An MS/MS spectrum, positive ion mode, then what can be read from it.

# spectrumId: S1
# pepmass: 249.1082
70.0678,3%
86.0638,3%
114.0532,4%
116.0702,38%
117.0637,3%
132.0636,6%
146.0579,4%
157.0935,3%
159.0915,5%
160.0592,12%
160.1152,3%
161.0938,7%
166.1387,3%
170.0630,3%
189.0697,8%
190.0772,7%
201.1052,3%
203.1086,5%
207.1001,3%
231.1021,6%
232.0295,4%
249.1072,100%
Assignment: By mass alone: 116.0702 C5H10NO2+. No confident formula. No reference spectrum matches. Observed at 0.3 min.

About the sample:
Source given for the study: Homo sapiens
Title: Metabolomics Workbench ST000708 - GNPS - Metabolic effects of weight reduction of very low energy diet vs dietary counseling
